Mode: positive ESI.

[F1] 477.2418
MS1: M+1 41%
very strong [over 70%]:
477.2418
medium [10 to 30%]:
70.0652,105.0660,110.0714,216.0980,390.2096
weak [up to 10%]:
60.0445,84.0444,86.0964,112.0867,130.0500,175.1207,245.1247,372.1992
By mass alone: 130.0500 C5H8NO3+, 112.0867 C5H10N3+, 110.0714 C5H8N3+, 105.0660 C3H9N2O2+, 86.0964 C5H12N+, 84.0444 C4H6NO+, 70.0652 C4H8N+, 60.0445 C2H6NO+. Formula candidates: C17H33N8O8+, score 0.12. It comes off at 258 s. CE 32.

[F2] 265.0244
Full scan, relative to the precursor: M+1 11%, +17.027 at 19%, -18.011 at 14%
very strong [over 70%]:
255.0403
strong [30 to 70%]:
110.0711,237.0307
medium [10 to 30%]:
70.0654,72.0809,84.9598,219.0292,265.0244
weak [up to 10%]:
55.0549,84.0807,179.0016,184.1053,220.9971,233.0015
Precursor loses CO to 237.0307. By mass alone: 110.0711 C5H8N3+, 70.0654 C4H8N+. It comes off at 259 s. CE 32.

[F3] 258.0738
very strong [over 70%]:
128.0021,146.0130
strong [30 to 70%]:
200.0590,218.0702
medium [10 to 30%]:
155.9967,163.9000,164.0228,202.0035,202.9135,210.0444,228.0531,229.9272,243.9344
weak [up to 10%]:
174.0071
Ion formula C12H13NNaO4+; adduct and structure open. This ion alone may not settle the call. Some main peaks are unassigned, so the spectrum may be mixed. The spectrum may be mixed. It comes off at 253 s. CE 32.

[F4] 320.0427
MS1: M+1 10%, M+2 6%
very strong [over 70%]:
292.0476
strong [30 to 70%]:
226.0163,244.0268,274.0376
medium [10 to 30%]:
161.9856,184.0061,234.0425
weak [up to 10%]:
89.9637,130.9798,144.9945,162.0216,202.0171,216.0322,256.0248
Reads as iron adduct ion (FeC11H17N2O4Na+). It comes off at 251 s. CE 32.

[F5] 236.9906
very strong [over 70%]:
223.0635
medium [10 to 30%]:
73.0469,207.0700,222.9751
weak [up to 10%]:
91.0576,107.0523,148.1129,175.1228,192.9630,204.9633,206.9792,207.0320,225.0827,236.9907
Likely siloxane background ion. The spectrum may be mixed. It comes off at 263 s. CE 32.

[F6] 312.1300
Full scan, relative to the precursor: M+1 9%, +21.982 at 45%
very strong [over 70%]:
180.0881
C12H18N5O5+; most likely C12H17N5O5 as [M+H]+. No structure assigned. A better scan would help confirm this. It comes off at 264 s. CE 32.
Fragment ions: 180.0881 C7H10N5O+
Chance of each structure for C12H17N5O5 [M+H]+: 0.19 N2,N2-Dimethylguanosine, CN(C)c1nc2c(ncn2C2OC(CO)C(O)C2O)c(=O)[nH]1 | 0.03 CCNc1nc2c(=O)[nH]cnc2n1C1OC(CO)C(O)C1O | 0.78 other

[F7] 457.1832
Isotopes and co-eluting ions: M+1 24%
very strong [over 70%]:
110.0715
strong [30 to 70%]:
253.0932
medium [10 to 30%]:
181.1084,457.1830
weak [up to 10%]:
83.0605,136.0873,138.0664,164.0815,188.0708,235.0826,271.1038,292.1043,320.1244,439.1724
Likely NC(Cc1cnc[nH]1)C(=O)NC(CC(=O)O)C(=O)NC(Cc1c[nH]c2ccccc12)C(=O)O or a close isomer (C21H24N6O6, [M+H]+). It comes off at 257 s. CE 32.
Fragment ions: 457.1830 C21H25N6O6+ (precursor) | 320.1244 C15H18N3O5+ | 271.1038 C10H15N4O5+ | 253.0932 C10H13N4O4+ | 181.1084 C8H13N4O+ | 138.0664 C6H8N3O+ | 136.0873 C7H10N3+ | 110.0715 C5H8N3+
Chance of each structure for C21H24N6O6 [M+H]+: 0.74 NC(Cc1cnc[nH]1)C(=O)NC(CC(=O)O)C(=O)NC(Cc1c[nH]c2ccccc12)C(=O)O | 0.26 other

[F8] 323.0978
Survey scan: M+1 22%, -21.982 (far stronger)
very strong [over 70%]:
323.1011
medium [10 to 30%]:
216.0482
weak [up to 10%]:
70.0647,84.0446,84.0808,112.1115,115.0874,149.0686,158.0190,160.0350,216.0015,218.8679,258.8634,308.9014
By mass alone: 84.0808 C5H10N+, 84.0446 C4H6NO+, 70.0647 C4H8N+. It comes off at 250 s. CE 32.

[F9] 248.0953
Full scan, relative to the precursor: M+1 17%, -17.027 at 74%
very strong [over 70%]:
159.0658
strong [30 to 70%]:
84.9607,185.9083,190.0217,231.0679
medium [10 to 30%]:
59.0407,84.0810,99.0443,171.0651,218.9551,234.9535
Ion formula C10H18NO4S+; adduct and structure open. A better scan would help confirm this. It comes off at 256 s. CE 32.
Fragment ions: 231.0679 C10H15O4S+ | 171.0651 C8H11O4+ | 159.0658 C7H11O4+ | 99.0443 C5H7O2+

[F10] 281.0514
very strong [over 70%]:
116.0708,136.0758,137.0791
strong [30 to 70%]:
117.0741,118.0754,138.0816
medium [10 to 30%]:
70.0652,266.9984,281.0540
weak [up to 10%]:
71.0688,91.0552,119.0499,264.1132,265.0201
Likely siloxane background ion. A better scan would help confirm this. The spectrum may be mixed. It comes off at 250 s. CE 32.

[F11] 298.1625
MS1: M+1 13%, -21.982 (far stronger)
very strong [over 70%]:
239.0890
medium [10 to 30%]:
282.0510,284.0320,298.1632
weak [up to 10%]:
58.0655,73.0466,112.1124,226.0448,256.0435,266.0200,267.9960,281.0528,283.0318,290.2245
Tentative composition C13H25NNaO5+. It comes off at 258 s. CE 32.
Fragment ions: 298.1632 C13H25NNaO5+ (precursor) | 239.0890 C10H16NaO5+

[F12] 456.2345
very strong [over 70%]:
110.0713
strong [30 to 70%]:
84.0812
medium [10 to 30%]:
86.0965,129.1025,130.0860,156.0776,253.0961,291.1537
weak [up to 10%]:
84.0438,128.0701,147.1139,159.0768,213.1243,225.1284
By mass alone: 159.0768 C6H11N2O3+, 130.0860 C6H12NO2+, 129.1025 C6H13N2O+, 110.0713 C5H8N3+, 86.0965 C5H12N+, 84.0812 C5H10N+. The spectrum may be mixed. It comes off at 256 s. CE 32.

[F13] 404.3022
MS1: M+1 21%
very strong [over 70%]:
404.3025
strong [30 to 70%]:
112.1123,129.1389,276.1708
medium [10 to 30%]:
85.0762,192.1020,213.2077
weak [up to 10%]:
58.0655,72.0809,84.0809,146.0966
Formula candidates: C22H38N5O2+, score 0.85. Top candidate: [M+H]+ of C22H37N5O2. Assuming C22H38N5O2+: peaks explained: 276.1708 C15H22N3O2+, 213.2077 C11H25N4+, 192.1020 C11H14NO2+, 146.0966 C10H12N+, 129.1389 C7H17N2+, 112.1123 C7H14N+, 85.0762 C4H9N2+, 84.0809 C5H10N+. It comes off at 251 s. CE 32.

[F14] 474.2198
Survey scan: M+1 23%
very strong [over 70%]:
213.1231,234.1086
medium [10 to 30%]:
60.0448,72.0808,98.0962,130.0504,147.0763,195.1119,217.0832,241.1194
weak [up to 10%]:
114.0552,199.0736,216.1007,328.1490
By mass alone: 147.0763 C5H11N2O3+, 130.0504 C5H8NO3+, 114.0552 C5H8NO2+, 98.0962 C6H12N+, 72.0808 C4H10N+, 60.0448 C2H6NO+. It comes off at 255 s. CE 32.

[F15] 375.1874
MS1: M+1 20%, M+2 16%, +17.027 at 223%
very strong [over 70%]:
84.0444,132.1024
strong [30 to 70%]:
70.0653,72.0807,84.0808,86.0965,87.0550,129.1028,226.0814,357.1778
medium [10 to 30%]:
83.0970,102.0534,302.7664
[M+H]+ of C15H26N4O7; a weak lead is Glu-Asn-Leu, CC(C)CC(NC(=O)C(CC(N)=O)NC(=O)C(N)CCC(=O)O)C(=O)O or something close to it. A better scan would help confirm this. It comes off at 268 s. CE 32.
Fragment ions: 357.1778 C15H25N4O6+ | 132.1024 C6H14NO2+ | 129.1028 C6H13N2O+ | 87.0550 C3H7N2O+ | 86.0965 C5H12N+ | 84.0808 C5H10N+ | 84.0444 C4H6NO+ | 72.0807 C4H10N+ | 70.0653 C4H8N+
Chance of each structure for C15H26N4O7 [M+H]+: 0.08 Glu-Asn-Leu, CC(C)CC(NC(=O)C(CC(N)=O)NC(=O)C(N)CCC(=O)O)C(=O)O | 0.05 Glu-Asn-Ile, CCC(C)C(NC(=O)C(CC(N)=O)NC(=O)C(N)CCC(=O)O)C(=O)O | 0.87 other

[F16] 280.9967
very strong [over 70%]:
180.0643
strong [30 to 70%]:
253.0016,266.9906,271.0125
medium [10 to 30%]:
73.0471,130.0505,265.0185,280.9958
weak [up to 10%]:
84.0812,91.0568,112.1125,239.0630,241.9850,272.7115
Precursor loses CO to 253.0016. The spectrum may be mixed. It comes off at 259 s. CE 32.

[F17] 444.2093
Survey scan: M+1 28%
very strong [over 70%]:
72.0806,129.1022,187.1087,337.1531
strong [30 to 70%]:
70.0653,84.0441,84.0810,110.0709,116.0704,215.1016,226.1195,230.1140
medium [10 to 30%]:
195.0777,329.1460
By mass alone: 129.1022 C6H13N2O+, 116.0704 C5H10NO2+, 110.0709 C5H8N3+, 84.0810 C5H10N+, 84.0441 C4H6NO+, 72.0806 C4H10N+, 70.0653 C4H8N+. It comes off at 250 s. CE 32.

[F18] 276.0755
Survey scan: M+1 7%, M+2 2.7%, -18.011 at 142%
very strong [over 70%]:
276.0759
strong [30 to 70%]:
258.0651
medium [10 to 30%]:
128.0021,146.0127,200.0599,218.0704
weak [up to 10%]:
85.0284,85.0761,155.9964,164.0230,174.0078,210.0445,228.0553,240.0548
Likely metal adduct ion. It comes off at 251 s. CE 32.

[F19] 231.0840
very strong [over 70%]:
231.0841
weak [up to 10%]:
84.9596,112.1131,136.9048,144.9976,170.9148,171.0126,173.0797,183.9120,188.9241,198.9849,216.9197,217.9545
Tentative composition C8H16NaO6+. A better scan would help confirm this. The spectrum may be mixed. It comes off at 255 s. CE 32.

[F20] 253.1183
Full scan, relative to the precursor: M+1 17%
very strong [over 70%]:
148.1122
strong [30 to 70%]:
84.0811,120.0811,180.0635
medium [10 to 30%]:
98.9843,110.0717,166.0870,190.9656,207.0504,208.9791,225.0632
[M+H]+ of C12H16N2O4; a weak lead is Ser-phe, NC(CO)C(=O)NC(Cc1ccccc1)C(=O)O or something close to it. A better scan would help confirm this. It comes off at 259 s. CE 32.
Fragment ions: 166.0870 C9H12NO2+ | 148.1122 C10H14N+ | 120.0811 C8H10N+ | 84.0811 C5H10N+
Chance of each structure for C12H16N2O4 [M+H]+: 0.55 Ser-phe, NC(CO)C(=O)NC(Cc1ccccc1)C(=O)O | 0.45 other

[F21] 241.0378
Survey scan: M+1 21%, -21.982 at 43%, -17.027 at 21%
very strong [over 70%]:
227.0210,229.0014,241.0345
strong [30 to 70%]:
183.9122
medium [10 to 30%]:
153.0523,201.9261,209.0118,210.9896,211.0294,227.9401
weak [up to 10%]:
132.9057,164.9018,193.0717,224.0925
Likely metal adduct ion. It comes off at 250 s. CE 32.

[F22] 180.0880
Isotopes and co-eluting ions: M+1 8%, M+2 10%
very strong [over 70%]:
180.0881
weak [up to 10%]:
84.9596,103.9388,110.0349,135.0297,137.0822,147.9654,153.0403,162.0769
Tentatively CN(C)c1nc2nc[nH]c2c(=O)[nH]1 (C7H9N5O, [M+H]+). It comes off at 265 s. CE 32.
Fragment ions: 180.0881 C7H10N5O+ (precursor) | 162.0769 C7H8N5+ | 137.0822 C6H9N4+ | 135.0297 C5H3N4O+ | 110.0349 C4H4N3O+
Chance of each structure for C7H9N5O [M+H]+: 0.59 CN(C)c1nc2nc[nH]c2c(=O)[nH]1 | 0.04 6-(dimethylamino)-3,7-dihydropurin-2-one, CN(C)c1nc(=O)[nH]c2nc[nH]c12 | 0.37 other

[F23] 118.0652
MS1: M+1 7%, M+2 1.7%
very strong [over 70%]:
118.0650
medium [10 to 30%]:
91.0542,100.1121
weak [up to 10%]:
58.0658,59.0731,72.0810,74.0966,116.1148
Ion formula C8H8N+; adduct and structure open. It comes off at 269 s. CE 32.

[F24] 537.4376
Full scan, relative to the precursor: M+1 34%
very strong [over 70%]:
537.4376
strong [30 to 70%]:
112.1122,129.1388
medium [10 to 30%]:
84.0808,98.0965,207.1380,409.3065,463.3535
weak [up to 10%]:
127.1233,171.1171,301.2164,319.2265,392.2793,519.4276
Precursor loses H2O to 519.4276. Formula candidates: C30H57N4O4+, score 0.56. Top candidate: [M+H]+ of C30H56N4O4. Assuming C30H57N4O4+: assigned ions: 519.4276 C30H55N4O3+, 463.3535 C27H47N2O4+, 409.3065 C23H41N2O4+, 392.2793 C23H38NO4+, 319.2265 C20H31O3+, 207.1380 C13H19O2+, 171.1171 C13H15+, 129.1388 C7H17N2+, 127.1233 C7H15N2+, 112.1122 C7H14N+, 98.0965 C6H12N+, 84.0808 C5H10N+. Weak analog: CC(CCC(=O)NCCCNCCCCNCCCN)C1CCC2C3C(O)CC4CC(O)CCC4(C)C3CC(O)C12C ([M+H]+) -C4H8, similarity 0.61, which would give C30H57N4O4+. It comes off at 252 s. CE 32.

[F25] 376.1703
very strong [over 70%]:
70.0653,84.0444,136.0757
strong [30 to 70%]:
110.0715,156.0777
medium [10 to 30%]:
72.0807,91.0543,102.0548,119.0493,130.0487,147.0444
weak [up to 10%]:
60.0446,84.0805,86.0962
By mass alone: 136.0757 C8H10NO+, 110.0715 C5H8N3+, 102.0548 C4H8NO2+, 91.0543 C7H7+, 86.0962 C5H12N+, 84.0805 C5H10N+, 84.0444 C4H6NO+, 72.0807 C4H10N+, 70.0653 C4H8N+, 60.0446 C2H6NO+. The spectrum may be mixed. It comes off at 259 s. CE 32.

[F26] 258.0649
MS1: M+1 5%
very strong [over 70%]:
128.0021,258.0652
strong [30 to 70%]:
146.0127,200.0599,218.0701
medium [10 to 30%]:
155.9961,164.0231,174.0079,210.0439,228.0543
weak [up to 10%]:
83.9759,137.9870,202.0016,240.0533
Reads as calcium adduct ion (CaC9H16NO5+). It comes off at 251 s. CE 32.

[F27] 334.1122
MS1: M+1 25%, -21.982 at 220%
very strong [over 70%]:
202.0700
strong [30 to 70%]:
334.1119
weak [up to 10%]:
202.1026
Tentative composition C12H17N5NaO5+. It comes off at 264 s. CE 32.
Fragment ions: 334.1119 C12H17N5NaO5+ (precursor) | 202.0700 C7H9N5NaO+
Chance of each structure for C12H17N5O5 [M+Na]+: 0.16 N2,N2-Dimethylguanosine, CN(C)c1nc2c(ncn2C2OC(CO)C(O)C2O)c(=O)[nH]1 | 0.05 CCNc1nc2c(ncn2C2OC(CO)C(O)C2O)c(=O)[nH]1 | 0.79 other

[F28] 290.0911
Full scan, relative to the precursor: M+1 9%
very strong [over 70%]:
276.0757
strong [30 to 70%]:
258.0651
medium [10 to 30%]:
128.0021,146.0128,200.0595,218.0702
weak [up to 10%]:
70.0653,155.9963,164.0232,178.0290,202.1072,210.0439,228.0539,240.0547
Likely metal adduct ion. It comes off at 251 s. CE 32.

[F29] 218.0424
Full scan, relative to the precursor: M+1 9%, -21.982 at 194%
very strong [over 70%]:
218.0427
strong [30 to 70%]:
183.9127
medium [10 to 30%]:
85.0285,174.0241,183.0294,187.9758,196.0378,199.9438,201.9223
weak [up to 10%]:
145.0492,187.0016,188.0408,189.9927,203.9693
Ion formula C9H9NNaO4+; adduct and structure open. This ion alone may not settle the call. It comes off at 260 s. CE 32.

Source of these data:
Species: Homo sapiens
Instrument: Thermo Q Exactive HF-X Orbitrap
Material: seminal plasma
Birth outcome: Not-live birth
Clinical group: low semen quality
Run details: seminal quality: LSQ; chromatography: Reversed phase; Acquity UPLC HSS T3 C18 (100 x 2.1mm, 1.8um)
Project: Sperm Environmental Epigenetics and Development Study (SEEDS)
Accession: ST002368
